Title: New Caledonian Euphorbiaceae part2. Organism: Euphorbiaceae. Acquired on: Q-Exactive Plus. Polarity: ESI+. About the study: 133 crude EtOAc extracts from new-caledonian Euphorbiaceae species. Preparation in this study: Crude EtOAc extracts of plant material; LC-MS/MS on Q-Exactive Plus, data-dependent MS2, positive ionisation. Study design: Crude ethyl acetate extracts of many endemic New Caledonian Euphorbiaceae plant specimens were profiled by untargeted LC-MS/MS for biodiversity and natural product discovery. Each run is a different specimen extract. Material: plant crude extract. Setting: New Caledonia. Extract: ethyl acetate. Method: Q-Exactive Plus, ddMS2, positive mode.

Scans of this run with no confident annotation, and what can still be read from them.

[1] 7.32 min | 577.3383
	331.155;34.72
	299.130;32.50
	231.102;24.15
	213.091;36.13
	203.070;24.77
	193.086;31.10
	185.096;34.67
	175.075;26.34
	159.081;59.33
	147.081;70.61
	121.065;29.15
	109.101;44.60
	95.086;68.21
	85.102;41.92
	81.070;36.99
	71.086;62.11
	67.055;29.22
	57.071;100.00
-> Fragments with one fitting formula: 121.065 C8H9O+, 109.101 C8H13+, 95.086 C7H11+, 85.102 C6H13+, 81.070 C6H9+, 71.086 C5H11+.

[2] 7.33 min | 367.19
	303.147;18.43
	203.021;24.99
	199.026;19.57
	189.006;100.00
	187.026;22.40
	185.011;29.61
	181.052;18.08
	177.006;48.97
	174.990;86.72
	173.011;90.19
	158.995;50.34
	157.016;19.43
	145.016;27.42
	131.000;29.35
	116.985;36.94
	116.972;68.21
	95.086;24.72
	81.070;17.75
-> Fragments with one fitting formula: 95.086 C7H11+, 81.070 C6H9+.

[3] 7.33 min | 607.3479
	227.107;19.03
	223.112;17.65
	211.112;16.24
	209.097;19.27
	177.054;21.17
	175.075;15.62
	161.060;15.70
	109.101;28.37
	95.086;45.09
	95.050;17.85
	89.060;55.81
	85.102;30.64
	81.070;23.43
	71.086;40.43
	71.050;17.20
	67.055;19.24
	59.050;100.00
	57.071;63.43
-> Fragments with one fitting formula: 109.101 C8H13+, 95.086 C7H11+, 95.050 C6H7O+, 89.060 C4H9O2+, 85.102 C6H13+, 81.070 C6H9+, 71.086 C5H11+, 71.050 C4H7O+, 67.055 C5H7+.

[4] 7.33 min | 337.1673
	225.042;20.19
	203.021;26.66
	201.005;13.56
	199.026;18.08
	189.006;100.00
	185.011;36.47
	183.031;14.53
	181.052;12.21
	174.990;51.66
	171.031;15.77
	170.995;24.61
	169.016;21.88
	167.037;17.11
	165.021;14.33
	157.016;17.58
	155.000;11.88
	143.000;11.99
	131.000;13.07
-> Reads as metal adduct ion.

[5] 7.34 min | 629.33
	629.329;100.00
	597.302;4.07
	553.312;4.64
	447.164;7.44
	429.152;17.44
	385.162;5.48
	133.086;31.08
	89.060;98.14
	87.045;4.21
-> Fragments with one fitting formula: 133.086 C6H13O3+, 89.060 C4H9O2+.

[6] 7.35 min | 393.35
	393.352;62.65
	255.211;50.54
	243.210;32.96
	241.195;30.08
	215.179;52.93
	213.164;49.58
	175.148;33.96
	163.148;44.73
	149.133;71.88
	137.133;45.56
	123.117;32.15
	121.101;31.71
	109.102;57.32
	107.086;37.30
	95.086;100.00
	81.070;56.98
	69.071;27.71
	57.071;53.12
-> Fragments with one fitting formula: 163.148 C12H19+, 149.133 C11H17+, 137.133 C10H17+, 123.117 C9H15+, 121.101 C9H13+, 109.102 C8H13+, 107.086 C8H11+, 95.086 C7H11+, 81.070 C6H9+, 69.071 C5H9+.

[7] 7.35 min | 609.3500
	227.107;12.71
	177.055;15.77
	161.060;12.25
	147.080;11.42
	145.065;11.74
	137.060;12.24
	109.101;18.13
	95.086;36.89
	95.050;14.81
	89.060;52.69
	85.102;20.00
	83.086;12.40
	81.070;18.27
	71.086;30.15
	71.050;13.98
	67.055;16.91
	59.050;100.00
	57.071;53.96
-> Fragments with one fitting formula: 109.101 C8H13+, 95.086 C7H11+, 95.050 C6H7O+, 89.060 C4H9O2+, 85.102 C6H13+, 83.086 C6H11+, 81.070 C6H9+, 71.086 C5H11+, 71.050 C4H7O+, 67.055 C5H7+.

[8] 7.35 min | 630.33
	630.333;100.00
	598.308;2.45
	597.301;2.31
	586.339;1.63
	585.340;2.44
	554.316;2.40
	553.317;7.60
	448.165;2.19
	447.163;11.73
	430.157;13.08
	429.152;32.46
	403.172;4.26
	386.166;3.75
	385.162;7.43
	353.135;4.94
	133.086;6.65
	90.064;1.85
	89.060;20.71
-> Fragments with one fitting formula: 133.086 C6H13O3+, 89.060 C4H9O2+.

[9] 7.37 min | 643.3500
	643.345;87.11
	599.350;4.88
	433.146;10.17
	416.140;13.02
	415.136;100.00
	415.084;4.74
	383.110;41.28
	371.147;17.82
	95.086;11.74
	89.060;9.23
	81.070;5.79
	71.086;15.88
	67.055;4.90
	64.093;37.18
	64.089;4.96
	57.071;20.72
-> Fragments with one fitting formula: 95.086 C7H11+, 89.060 C4H9O2+, 81.070 C6H9+, 71.086 C5H11+.

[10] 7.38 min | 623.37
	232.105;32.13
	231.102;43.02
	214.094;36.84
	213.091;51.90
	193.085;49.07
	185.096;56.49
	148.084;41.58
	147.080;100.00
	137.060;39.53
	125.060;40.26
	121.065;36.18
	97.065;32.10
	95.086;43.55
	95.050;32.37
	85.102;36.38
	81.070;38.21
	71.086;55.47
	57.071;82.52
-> Fragments with one fitting formula: 125.060 C7H9O2+, 121.065 C8H9O+, 97.065 C6H9O+, 95.086 C7H11+, 95.050 C6H7O+, 85.102 C6H13+, 81.070 C6H9+, 71.086 C5H11+.

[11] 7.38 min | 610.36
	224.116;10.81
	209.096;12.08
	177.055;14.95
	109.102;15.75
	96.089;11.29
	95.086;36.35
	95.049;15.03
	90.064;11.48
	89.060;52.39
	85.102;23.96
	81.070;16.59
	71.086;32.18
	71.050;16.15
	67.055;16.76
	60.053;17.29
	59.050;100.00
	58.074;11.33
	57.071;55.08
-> Fragments with one fitting formula: 109.102 C8H13+, 95.086 C7H11+, 95.049 C6H7O+, 89.060 C4H9O2+, 85.102 C6H13+, 81.070 C6H9+, 71.086 C5H11+, 71.050 C4H7O+, 67.055 C5H7+.

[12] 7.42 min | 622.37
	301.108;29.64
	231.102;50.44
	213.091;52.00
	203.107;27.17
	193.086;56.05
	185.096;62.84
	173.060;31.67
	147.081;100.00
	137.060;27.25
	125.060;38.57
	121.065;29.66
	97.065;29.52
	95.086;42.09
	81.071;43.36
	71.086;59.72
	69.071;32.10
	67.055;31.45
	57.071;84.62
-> Fragments with one fitting formula: 137.060 C8H9O2+, 125.060 C7H9O2+, 121.065 C8H9O+, 97.065 C6H9O+, 95.086 C7H11+, 81.071 C6H9+, 69.071 C5H9+.

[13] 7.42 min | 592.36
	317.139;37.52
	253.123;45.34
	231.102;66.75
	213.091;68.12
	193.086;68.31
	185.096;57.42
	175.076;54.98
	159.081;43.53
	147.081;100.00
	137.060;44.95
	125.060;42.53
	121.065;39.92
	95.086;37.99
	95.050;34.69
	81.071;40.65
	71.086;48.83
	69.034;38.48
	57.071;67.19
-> Fragments with one fitting formula: 137.060 C8H9O2+, 125.060 C7H9O2+, 121.065 C8H9O+, 95.086 C7H11+, 95.050 C6H7O+, 81.071 C6H9+, 69.034 C4H5O+.

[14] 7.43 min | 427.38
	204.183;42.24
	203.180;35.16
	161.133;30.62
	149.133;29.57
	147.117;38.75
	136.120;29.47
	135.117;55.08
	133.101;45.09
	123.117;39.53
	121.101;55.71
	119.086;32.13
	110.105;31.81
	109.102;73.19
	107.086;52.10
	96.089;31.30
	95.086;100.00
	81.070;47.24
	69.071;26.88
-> Fragments with one fitting formula: 161.133 C12H17+, 149.133 C11H17+, 147.117 C11H15+, 135.117 C10H15+, 133.101 C10H13+, 123.117 C9H15+, 121.101 C9H13+, 119.086 C9H11+, 109.102 C8H13+, 107.086 C8H11+, 95.086 C7H11+, 81.070 C6H9+, 69.071 C5H9+.

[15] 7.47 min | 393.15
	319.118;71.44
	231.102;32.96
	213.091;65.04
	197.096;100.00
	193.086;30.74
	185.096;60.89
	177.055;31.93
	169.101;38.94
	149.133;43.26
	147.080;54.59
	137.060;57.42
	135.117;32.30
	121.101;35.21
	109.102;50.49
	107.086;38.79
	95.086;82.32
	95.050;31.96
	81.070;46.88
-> Fragments with one fitting formula: 169.101 C13H13+, 149.133 C11H17+, 135.117 C10H15+, 121.101 C9H13+, 109.102 C8H13+, 107.086 C8H11+, 95.086 C7H11+, 95.050 C6H7O+, 81.070 C6H9+.

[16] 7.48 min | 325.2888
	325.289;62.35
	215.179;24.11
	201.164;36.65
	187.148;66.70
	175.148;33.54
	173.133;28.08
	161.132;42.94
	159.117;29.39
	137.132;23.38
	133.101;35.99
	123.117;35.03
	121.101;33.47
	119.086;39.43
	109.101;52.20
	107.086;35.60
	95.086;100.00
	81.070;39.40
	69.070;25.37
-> Fragments with one fitting formula: 173.133 C13H17+, 161.132 C12H17+, 159.117 C12H15+, 137.132 C10H17+, 133.101 C10H13+, 123.117 C9H15+, 121.101 C9H13+, 119.086 C9H11+, 109.101 C8H13+, 107.086 C8H11+, 95.086 C7H11+, 81.070 C6H9+, 69.070 C5H9+.

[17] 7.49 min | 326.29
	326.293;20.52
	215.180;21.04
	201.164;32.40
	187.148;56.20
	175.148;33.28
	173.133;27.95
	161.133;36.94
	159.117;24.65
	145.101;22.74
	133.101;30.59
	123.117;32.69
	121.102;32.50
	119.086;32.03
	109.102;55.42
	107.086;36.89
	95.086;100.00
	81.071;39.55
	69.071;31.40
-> Fragments with one fitting formula: 123.117 C9H15+, 121.102 C9H13+, 119.086 C9H11+, 109.102 C8H13+, 107.086 C8H11+, 95.086 C7H11+, 81.071 C6H9+, 69.071 C5H9+.

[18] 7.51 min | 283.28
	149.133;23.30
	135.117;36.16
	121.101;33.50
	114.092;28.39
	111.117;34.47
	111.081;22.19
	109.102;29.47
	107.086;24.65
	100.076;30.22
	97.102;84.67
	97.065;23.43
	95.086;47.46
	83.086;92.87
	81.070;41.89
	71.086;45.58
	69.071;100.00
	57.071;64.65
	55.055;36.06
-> Fragments with one fitting formula: 83.086 C6H11+, 81.070 C6H9+, 71.086 C5H11+, 69.071 C5H9+.

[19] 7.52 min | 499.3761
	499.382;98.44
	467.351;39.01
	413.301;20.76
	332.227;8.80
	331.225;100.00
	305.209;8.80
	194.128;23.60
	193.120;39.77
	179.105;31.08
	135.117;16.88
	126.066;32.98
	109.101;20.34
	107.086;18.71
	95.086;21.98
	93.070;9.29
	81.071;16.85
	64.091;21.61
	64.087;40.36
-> Fragments with one fitting formula: 135.117 C10H15+, 109.101 C8H13+, 107.086 C8H11+, 95.086 C7H11+, 93.070 C7H9+, 81.071 C6H9+.

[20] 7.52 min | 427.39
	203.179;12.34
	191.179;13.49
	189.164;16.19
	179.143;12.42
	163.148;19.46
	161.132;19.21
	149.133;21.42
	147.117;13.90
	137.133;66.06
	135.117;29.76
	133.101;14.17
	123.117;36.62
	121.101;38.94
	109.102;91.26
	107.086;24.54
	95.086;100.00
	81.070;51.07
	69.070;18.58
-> Fragments with one fitting formula: 163.148 C12H19+, 161.132 C12H17+, 149.133 C11H17+, 147.117 C11H15+, 137.133 C10H17+, 135.117 C10H15+, 133.101 C10H13+, 123.117 C9H15+, 121.101 C9H13+, 109.102 C8H13+, 107.086 C8H11+, 95.086 C7H11+, 81.070 C6H9+, 69.070 C5H9+.

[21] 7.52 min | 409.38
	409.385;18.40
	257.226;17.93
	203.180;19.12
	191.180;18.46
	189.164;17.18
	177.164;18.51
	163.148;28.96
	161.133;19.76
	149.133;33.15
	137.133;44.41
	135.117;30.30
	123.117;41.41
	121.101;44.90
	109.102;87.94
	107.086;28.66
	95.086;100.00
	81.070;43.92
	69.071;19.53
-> Fragments with one fitting formula: 163.148 C12H19+, 161.133 C12H17+, 149.133 C11H17+, 137.133 C10H17+, 135.117 C10H15+, 123.117 C9H15+, 121.101 C9H13+, 109.102 C8H13+, 107.086 C8H11+, 95.086 C7H11+, 81.070 C6H9+, 69.071 C5H9+.

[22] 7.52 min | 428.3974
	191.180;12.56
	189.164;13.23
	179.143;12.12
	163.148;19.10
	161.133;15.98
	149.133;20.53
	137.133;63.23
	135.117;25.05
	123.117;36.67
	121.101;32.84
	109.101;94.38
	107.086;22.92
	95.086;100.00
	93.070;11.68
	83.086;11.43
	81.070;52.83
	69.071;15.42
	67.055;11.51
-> Likely formula C30H50O ([M+H]+, ion C30H51O+). What was isolated is the M+1 isotope of that ion.

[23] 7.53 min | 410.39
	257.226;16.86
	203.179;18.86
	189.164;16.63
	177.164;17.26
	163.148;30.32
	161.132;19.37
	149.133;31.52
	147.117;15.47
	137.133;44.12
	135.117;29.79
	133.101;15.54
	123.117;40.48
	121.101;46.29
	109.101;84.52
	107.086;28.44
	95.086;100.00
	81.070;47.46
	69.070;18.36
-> Fragments with one fitting formula: 163.148 C12H19+, 161.132 C12H17+, 149.133 C11H17+, 147.117 C11H15+, 137.133 C10H17+, 135.117 C10H15+, 133.101 C10H13+, 123.117 C9H15+, 121.101 C9H13+, 109.101 C8H13+, 107.086 C8H11+, 95.086 C7H11+, 81.070 C6H9+, 69.070 C5H9+.

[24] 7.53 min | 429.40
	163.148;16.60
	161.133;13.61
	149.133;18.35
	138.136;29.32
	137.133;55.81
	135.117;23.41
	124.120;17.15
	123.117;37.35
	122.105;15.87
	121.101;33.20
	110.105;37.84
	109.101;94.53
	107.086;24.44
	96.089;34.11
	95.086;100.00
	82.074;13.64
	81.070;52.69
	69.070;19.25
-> Best ion formula, uncertain: C30H51O+. What was isolated is the M+2 isotope of that ion.

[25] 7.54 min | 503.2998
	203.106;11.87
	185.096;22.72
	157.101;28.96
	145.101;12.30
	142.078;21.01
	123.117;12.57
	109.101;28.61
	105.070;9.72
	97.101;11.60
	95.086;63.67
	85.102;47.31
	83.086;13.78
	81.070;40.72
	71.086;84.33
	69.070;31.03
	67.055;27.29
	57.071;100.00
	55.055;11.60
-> Fragments with one fitting formula: 157.101 C12H13+, 145.101 C11H13+, 123.117 C9H15+, 109.101 C8H13+, 105.070 C8H9+, 97.101 C7H13+, 95.086 C7H11+, 85.102 C6H13+, 83.086 C6H11+, 81.070 C6H9+, 71.086 C5H11+, 69.070 C5H9+, 67.055 C5H7+, 57.071 C4H9+, 55.055 C4H7+.
